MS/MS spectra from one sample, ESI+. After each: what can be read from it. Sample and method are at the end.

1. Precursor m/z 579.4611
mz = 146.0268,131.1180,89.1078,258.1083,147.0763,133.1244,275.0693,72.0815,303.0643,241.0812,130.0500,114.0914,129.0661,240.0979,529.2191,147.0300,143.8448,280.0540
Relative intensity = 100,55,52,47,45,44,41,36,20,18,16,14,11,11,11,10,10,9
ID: Low-mass fragments fit 147.0763 C5H11N2O3+, 131.1180 C6H15N2O+, 130.0500 C5H8NO3+, 129.0661 C5H9N2O2+, 114.0914 C6H12NO+, 89.1078 C4H13N2+, 72.0815 C4H10N+. RT 12.9 min. CE 30.

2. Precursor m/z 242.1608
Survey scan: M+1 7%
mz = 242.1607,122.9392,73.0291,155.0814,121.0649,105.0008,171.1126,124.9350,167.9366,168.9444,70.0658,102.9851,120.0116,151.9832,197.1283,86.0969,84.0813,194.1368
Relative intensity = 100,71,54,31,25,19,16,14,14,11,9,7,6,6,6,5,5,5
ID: Low-mass fragments fit 155.0814 C7H11N2O2+. RT 12.4 min. CE 30.

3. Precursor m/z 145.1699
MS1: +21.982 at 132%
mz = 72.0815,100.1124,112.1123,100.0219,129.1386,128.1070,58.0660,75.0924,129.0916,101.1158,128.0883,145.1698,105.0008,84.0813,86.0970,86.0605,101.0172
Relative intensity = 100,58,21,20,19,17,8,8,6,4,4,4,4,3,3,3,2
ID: Mass differences fit C2H7N to 100.1124. Best ion formula, uncertain: C8H21N2+. The call may need more than this one scan. Confidence 0.80. RT 12.6 min. CE 30.

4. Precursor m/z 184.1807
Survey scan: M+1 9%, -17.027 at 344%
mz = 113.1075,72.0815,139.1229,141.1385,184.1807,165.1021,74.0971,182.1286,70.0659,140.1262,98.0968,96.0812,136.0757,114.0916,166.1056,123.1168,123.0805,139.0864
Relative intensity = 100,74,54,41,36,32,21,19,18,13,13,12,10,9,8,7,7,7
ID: Mass differences fit C2H7N to 139.1229. C10H22N3+; most likely C10H21N3 as [M+H]+. No structure assigned. Confidence 0.74. RT 12.4 min. CE 30.

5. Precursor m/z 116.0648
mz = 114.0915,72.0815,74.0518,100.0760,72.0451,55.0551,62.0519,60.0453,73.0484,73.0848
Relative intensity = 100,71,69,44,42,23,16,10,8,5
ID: No confident match or formula. The spectrum may be mixed. RT 12.8 min. CE 30.

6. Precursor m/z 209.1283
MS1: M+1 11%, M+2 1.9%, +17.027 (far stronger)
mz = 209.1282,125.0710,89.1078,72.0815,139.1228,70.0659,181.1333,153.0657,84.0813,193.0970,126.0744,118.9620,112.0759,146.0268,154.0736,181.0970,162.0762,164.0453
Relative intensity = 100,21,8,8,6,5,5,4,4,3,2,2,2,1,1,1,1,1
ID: Mass differences fit CO to 181.1333, C4H8 to 153.0657. Best ion formula, uncertain: C11H17N2O2+. Confidence 0.79. RT 12.2 min. CE 30.

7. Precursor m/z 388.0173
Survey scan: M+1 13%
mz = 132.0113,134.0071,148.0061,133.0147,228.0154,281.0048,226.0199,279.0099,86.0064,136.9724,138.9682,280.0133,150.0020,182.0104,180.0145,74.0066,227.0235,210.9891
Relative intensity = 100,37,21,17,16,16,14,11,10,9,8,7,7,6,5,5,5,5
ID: Not annotated. RT 12.3 min. CE 30.

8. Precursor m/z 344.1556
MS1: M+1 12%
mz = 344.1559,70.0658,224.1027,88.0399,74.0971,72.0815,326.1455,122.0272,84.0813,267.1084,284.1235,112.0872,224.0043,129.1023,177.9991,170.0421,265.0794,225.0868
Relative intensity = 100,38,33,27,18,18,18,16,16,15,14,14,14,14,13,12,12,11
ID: Mass differences fit H2O to 326.1455. Low-mass fragments fit 129.1023 C6H13N2O+, 112.0872 C5H10N3+, 88.0399 C3H6NO2+, 84.0813 C5H10N+, 74.0971 C4H12N+, 72.0815 C4H10N+, 70.0658 C4H8N+. Candidate ion formulas, none certain: C13H22N5O6+, score 0.17. RT 11.6 min. CE 30.

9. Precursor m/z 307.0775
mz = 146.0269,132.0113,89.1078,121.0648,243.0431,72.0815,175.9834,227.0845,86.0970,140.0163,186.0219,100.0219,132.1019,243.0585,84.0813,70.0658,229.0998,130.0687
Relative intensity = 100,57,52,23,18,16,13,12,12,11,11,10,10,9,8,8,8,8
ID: Best ion formula, uncertain: C11H19N2O4S2+. Confidence 0.60. The spectrum may be mixed. RT 12.3 min. CE 30.

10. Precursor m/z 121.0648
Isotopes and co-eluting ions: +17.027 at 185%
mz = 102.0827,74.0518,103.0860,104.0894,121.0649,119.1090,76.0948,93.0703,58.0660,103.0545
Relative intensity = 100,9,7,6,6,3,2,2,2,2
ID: The ion is C8H9O+. Much of the strong signal is not assigned to this ion. RT 12.8 min. CE 30.

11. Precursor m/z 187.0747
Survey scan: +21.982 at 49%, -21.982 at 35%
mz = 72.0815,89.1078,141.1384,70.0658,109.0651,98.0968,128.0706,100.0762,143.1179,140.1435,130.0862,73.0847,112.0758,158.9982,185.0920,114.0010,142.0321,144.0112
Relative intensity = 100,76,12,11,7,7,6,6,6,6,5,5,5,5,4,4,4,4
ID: Low-mass fragments fit 109.0651 C7H9O+, 98.0968 C6H12N+, 89.1078 C4H13N2+, 72.0815 C4H10N+, 70.0658 C4H8N+. RT 12.2 min. CE 30.

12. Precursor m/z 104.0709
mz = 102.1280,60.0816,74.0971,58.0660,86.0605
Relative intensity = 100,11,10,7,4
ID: Best ion formula, uncertain: C4H10NO2+. The spectrum may be mixed. RT 12.4 min. CE 30.

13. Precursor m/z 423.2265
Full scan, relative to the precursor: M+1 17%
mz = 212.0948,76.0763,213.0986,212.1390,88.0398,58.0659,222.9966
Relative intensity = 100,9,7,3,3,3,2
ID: Low-mass fragments fit 76.0763 C3H10NO+. Candidate ion formulas, none certain: C17H35N4O6S+, score 0.09. RT 12.4 min. CE 30.

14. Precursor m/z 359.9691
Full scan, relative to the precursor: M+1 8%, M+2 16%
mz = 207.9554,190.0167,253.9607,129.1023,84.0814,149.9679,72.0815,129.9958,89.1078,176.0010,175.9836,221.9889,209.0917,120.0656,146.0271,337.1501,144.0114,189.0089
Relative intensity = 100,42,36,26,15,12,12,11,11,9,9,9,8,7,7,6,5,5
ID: Low-mass fragments fit 129.1023 C6H13N2O+, 120.0656 C4H10NO3+, 89.1078 C4H13N2+, 84.0814 C5H10N+, 72.0815 C4H10N+. RT 12.5 min. CE 30.

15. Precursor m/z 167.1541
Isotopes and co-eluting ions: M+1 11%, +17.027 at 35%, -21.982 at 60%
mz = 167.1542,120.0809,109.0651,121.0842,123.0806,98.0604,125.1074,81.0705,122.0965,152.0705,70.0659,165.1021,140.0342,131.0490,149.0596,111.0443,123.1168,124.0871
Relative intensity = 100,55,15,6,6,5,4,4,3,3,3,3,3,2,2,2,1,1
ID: Best ion formula, uncertain: C10H19N2+. The call may need more than this one scan. RT 12.5 min. CE 30.

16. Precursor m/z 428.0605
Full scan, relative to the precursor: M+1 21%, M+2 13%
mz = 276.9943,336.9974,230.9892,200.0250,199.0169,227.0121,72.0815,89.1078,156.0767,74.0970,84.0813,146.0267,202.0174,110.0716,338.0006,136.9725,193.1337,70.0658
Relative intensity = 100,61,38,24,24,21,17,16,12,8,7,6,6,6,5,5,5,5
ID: Mass differences fit C3H9NO2 to 336.9974. Low-mass fragments fit 156.0767 C6H10N3O2+, 110.0716 C5H8N3+, 89.1078 C4H13N2+, 84.0813 C5H10N+, 74.0970 C4H12N+, 72.0815 C4H10N+. Candidate ion formulas, none certain: C12H18N3O12S+, score 0.24; C15H19N5O4PS2+, score 0.14. RT 11.9 min. CE 30.

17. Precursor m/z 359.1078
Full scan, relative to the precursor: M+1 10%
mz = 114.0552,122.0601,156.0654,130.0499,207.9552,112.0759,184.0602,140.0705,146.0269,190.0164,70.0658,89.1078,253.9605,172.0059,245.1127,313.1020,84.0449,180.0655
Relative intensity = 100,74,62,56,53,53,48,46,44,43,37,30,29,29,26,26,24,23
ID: Mass differences fit CH2O2 to 313.1020. Low-mass fragments fit 140.0705 C7H10NO2+, 130.0499 C5H8NO3+, 122.0601 C7H8NO+, 114.0552 C5H8NO2+, 112.0759 C6H10NO+, 89.1078 C4H13N2+, 84.0449 C4H6NO+, 70.0658 C4H8N+. RT 12.3 min. CE 30.

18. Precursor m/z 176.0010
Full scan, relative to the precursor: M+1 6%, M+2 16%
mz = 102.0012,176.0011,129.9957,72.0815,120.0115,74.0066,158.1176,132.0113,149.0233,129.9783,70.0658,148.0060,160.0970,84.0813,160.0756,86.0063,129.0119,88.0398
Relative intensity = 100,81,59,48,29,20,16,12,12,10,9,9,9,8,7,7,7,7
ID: Mass differences fit CO2 to 132.0113, CH2O2 to 129.9957, C2H2O3 to 102.0012. C5H6NO4S+; most likely C5H5NO4S as [M+H]+. No structure assigned. Confidence 0.84. RT 12.0 min. CE 30.

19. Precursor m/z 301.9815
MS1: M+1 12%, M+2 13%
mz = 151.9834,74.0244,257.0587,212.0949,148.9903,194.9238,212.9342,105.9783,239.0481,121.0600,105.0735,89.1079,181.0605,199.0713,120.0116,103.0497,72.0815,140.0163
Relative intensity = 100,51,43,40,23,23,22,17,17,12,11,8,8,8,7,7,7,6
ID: Low-mass fragments fit 89.1079 C4H13N2+, 74.0244 C2H4NO2+, 72.0815 C4H10N+. RT 12.1 min. CE 30.

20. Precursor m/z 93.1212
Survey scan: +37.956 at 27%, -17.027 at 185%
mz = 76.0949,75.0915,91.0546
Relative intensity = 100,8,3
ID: Mass differences fit NH3 to 76.0949. RT 12.5 min. CE 30.

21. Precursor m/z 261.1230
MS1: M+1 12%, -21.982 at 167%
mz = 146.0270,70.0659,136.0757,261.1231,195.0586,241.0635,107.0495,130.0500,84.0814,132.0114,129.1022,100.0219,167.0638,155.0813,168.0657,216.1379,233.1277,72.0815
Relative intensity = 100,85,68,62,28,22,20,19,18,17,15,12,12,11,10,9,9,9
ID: The ion is C14H17N2O3+. Confidence 1.00. RT 12.3 min. CE 30.

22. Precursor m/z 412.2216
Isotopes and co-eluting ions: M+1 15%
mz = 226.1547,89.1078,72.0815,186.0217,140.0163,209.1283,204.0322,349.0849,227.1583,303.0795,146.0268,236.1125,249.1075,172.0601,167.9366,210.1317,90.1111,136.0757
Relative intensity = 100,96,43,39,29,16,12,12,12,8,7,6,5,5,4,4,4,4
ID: Low-mass fragments fit 89.1078 C4H13N2+, 72.0815 C4H10N+. RT 12.1 min. CE 30.

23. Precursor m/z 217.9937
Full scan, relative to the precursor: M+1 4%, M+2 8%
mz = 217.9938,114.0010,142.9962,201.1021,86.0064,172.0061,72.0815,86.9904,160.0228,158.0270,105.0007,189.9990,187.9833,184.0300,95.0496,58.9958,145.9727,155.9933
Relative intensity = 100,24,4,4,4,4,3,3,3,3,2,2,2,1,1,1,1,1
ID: Candidate ion formulas, none certain: C7H8NO3S2+, score 0.79. RT 12.2 min. CE 30.

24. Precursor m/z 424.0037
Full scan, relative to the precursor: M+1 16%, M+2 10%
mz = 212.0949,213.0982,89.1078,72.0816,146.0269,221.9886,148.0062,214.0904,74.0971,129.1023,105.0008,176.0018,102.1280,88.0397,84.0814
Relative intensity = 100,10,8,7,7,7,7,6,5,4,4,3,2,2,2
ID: Low-mass fragments fit 89.1078 C4H13N2+, 74.0971 C4H12N+. RT 12.0 min. CE 30.

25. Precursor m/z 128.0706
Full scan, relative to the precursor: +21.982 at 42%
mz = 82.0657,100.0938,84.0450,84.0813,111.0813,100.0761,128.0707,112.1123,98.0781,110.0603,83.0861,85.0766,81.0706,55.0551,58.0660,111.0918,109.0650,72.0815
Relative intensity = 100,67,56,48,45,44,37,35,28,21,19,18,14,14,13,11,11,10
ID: Mass differences fit H2O to 110.0603, CO to 100.0761, CO2 to 84.0813, CH2O2 to 82.0657. Best ion formula, uncertain: C6H10NO2+. The call may need more than this one scan. Confidence 0.82. RT 12.6 min. CE 30.

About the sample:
Sample origin: Mus musculus gut microbiota
Mass spectrometer: Thermo Q Exactive Orbitrap
Study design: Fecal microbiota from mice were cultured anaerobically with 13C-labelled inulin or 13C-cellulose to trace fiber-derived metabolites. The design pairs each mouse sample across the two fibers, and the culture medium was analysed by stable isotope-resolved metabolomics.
Sample: time: 24 h; method: HILIC positive mode; treatment: 13C-cellulose; material: culture medium of fecal microbiota; dose: 4 g/L
Dataset: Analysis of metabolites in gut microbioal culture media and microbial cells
